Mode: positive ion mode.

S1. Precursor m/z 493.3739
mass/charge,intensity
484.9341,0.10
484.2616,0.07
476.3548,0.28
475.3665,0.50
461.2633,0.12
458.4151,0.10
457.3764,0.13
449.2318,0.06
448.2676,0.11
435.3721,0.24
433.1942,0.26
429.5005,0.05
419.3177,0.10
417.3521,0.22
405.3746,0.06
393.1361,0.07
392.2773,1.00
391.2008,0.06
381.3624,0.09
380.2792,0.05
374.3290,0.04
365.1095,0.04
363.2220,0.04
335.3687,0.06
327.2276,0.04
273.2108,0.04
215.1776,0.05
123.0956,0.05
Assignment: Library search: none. Ranked ion formulas (unconfirmed): C27H49N4O4+ 0.20; C30H50N2NaO2+ 0.08. Retention time: 719 s.

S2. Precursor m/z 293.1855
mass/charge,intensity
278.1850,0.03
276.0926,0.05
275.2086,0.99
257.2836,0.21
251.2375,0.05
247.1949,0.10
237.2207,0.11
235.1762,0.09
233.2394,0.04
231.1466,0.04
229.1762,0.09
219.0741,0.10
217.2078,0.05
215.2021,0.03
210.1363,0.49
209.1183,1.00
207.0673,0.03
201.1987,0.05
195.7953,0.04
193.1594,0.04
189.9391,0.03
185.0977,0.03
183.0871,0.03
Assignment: C16H25N2O3+; most likely C16H24N2O3 as [M+H]+. No structure assigned. Retention time: 544 s.

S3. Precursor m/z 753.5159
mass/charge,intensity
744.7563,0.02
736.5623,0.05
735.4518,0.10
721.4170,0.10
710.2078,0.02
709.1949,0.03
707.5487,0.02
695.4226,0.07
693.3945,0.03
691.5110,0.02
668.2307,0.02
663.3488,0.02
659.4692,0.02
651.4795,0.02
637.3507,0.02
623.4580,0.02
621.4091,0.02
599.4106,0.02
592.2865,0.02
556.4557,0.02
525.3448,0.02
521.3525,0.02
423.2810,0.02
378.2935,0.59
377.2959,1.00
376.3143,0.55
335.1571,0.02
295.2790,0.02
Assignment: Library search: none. Ranked ion formulas (unconfirmed): C41H74N2O8P+ 0.08. Retention time: 546 s.

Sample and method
Organism or sample type: Homo sapiens
MS platform: LTQ Orbitrap Velos
Time: 12 h
Treatment: mock infection (control)
Material: primary lung fibroblasts
Method: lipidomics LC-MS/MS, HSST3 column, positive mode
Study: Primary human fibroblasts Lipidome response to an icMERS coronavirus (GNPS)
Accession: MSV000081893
